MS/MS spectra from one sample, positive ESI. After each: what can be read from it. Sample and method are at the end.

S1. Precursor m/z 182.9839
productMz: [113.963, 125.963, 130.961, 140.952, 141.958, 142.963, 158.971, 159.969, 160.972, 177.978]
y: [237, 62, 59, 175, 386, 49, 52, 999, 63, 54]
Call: Likely inorganic or metal-containing ion. It comes off at 14.7 min.

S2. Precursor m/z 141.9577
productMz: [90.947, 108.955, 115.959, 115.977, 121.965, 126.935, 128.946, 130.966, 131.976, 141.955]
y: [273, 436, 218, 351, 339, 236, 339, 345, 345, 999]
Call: Likely inorganic or metal-containing ion. A better scan would help confirm this. It comes off at 14.8 min.

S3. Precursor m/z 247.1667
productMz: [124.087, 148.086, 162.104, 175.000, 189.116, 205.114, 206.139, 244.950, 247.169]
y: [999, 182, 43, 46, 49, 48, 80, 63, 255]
annotation: ["C6H10N3+ loss of C6H9N3", "C8H10N3+ loss of C4H9N3", null, null, null, null, "C10H16N5+ loss of C2H3N", null, "C12H19N6+ precursor"]
Call: The ion is C12H19N6+. A better scan would help confirm this. It comes off at 14.6 min.

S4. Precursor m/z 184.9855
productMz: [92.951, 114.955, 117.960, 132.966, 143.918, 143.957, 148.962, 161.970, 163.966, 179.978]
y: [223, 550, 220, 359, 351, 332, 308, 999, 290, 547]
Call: Likely inorganic or metal-containing ion. A better scan would help confirm this. It comes off at 14.7 min.

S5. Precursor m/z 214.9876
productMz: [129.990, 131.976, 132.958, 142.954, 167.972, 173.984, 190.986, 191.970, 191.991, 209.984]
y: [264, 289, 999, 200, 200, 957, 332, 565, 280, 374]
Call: Likely inorganic or metal-containing ion. It comes off at 14.9 min.

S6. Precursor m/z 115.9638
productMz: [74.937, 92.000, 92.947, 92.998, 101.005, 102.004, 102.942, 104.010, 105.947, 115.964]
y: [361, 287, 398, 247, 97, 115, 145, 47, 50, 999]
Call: Likely inorganic or metal-containing ion. A better scan would help confirm this. It comes off at 14.7 min.

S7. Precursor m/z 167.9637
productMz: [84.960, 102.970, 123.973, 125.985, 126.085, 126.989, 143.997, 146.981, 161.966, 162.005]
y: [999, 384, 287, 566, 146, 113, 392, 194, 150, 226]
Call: Likely inorganic or metal-containing ion. A better scan would help confirm this. It comes off at 14.7 min.

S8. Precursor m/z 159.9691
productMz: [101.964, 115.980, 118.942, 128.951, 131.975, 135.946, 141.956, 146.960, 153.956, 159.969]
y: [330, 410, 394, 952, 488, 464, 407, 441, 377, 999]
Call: Likely inorganic or metal-containing ion. It comes off at 14.9 min.

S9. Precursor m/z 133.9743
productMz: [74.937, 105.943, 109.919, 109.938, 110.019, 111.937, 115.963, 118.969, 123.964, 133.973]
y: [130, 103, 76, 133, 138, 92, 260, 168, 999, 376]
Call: Likely inorganic or metal-containing ion. It comes off at 14.7 min.

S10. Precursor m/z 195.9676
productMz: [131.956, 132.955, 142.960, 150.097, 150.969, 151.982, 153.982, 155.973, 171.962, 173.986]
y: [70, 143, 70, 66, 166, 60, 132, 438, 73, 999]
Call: Likely inorganic or metal-containing ion. It comes off at 14.9 min.

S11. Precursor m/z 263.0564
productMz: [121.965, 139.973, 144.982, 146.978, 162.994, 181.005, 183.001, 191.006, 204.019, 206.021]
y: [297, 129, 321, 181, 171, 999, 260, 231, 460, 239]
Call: Likely metal adduct ion. It comes off at 14.6 min.

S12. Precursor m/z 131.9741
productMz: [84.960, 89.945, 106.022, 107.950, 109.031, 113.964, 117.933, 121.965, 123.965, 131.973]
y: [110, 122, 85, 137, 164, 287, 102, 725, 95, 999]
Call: Likely iron adduct ion: FeC2H6NO2+. A better scan would help confirm this. It comes off at 14.8 min.

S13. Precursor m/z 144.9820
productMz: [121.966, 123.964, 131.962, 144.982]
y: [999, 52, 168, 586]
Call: Likely inorganic or metal-containing ion. It comes off at 14.6 min.

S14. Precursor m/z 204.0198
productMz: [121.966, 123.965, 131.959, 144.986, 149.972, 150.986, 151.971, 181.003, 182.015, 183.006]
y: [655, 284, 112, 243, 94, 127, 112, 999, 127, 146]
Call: Likely iron adduct ion: FeC5H12N2O3+. A better scan would help confirm this. It comes off at 14.6 min.

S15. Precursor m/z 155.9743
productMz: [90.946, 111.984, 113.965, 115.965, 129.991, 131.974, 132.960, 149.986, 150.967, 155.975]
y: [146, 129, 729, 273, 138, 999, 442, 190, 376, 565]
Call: Likely inorganic or metal-containing ion. It comes off at 14.9 min.

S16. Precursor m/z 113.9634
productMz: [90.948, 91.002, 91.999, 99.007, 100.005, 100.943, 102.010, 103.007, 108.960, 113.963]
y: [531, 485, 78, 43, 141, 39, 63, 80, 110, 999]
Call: Likely iron adduct ion: FeC2H4NO+. A better scan would help confirm this. It comes off at 14.7 min.

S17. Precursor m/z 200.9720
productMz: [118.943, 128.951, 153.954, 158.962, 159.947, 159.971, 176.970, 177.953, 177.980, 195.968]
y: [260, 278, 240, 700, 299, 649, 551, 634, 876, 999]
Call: Likely inorganic or metal-containing ion. It comes off at 14.8 min.

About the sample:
Organism or sample type: Citrus medica
MS platform: maXis 4G
Sample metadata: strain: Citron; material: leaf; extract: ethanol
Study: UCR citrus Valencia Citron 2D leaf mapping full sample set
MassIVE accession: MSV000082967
